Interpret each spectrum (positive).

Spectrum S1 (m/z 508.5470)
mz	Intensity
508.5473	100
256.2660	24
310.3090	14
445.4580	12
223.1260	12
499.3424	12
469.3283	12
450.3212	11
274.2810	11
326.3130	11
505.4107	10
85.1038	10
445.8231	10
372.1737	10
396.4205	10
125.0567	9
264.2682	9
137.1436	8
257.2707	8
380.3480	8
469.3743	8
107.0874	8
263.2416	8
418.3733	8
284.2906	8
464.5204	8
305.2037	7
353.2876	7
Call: Ion formula probably C34H70NO+. This scan alone may not settle the call. Retention time: 638 s.

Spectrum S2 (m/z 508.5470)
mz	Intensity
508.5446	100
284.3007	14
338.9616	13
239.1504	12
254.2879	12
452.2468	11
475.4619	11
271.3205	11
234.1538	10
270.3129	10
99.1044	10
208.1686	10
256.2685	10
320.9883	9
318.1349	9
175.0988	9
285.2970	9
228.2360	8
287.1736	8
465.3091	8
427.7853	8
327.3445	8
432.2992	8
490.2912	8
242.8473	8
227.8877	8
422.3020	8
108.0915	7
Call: Ion formula probably C34H70NO+. This scan alone may not settle the call. Retention time: 639 s.

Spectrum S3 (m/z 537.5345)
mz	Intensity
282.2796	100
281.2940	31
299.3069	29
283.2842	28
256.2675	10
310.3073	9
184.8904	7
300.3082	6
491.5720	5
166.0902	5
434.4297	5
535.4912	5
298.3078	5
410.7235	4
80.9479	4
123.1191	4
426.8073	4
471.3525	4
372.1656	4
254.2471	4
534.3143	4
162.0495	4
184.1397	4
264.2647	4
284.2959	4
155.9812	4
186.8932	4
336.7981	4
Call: Likely formula C34H68N2O2 ([M+H]+, ion C34H69N2O2+). This scan alone may not settle the call. Retention time: 657 s.
Candidates for C34H68N2O2 [M+H]+, with the chance of each: N-[2-(hexadecanoylamino)ethyl]hexadecanamide, CCCCCCCCCCCCCCCC(=O)NCCNC(=O)CCCCCCCCCCCCCCC 0.21; 2-hexyl-N-[2-(2-hexyldecanoylamino)ethyl]decanamide, CCCCCCCCC(CCCCCC)C(=O)NCCNC(=O)C(CCCCCC)CCCCCCCC 0.03; none of these 0.76

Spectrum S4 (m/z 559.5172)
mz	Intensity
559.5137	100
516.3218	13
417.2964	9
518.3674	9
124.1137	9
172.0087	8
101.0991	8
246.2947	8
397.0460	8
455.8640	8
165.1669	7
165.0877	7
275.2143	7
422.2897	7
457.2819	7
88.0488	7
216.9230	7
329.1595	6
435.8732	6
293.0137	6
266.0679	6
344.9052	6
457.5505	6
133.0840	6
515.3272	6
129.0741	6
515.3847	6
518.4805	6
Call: Ion formula C34H68N2NaO2+; adduct and structure open. This ion alone may not settle the call. Retention time: 660 s.

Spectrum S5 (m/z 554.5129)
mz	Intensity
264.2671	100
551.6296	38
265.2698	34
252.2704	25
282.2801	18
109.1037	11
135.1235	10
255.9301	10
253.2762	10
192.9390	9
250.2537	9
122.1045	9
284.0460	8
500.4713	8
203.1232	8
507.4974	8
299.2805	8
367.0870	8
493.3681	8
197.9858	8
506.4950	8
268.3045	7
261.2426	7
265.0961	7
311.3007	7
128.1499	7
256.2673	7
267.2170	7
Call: Assigned ions: 264.2671 C18H34N+, 252.2704 C17H34N+. Likely the lipid Cer 34:1;O3 (C34H67NO4, [M+H]+). Retention time: 712 s.

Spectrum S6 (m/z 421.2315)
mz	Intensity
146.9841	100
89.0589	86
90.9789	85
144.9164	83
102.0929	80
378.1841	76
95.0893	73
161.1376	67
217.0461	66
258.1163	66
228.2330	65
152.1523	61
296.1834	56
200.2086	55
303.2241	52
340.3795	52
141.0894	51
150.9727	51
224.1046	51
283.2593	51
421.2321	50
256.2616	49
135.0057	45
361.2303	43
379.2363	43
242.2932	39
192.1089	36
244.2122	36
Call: Ion formula probably C18H39NaO7P+. This scan alone may not settle the call. Retention time: 746 s.

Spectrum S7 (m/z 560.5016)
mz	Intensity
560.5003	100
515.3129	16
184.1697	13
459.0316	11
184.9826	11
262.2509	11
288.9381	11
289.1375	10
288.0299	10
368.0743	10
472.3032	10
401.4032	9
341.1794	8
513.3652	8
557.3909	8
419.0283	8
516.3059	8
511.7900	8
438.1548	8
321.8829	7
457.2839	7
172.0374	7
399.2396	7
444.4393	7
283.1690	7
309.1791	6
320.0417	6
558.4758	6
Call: Ion formula C34H67NNaO3+; adduct and structure open. This ion alone may not settle the call. Retention time: 751 s.

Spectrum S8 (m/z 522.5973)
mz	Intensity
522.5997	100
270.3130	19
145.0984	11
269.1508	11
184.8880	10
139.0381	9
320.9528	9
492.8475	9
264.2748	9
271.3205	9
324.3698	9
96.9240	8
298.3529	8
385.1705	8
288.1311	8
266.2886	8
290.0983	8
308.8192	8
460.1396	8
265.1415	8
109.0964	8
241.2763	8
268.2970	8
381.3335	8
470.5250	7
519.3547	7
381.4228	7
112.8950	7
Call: Ion formula probably C36H76N+. Retention time: 782 s.

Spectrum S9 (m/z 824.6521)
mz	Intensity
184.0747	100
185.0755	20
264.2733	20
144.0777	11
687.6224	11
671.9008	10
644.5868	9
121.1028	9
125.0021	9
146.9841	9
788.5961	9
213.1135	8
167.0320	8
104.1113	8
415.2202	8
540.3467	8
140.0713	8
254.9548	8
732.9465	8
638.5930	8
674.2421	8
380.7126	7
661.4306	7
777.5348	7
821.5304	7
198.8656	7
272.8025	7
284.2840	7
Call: Main product ions: 213.1135 C11H17O4+, 146.9841 C4H4O4P+. Likely formula C48H90NO7P ([M+H]+, ion C48H91NO7P+). Class: Glycerophospholipids. Retention time: 796 s.

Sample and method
Species named by the depositors: Homo sapiens
Instrument: maXis
Preparation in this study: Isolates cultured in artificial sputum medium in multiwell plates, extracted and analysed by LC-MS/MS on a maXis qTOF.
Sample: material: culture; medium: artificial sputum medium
Data set: CF Strains ASM Media
MassIVE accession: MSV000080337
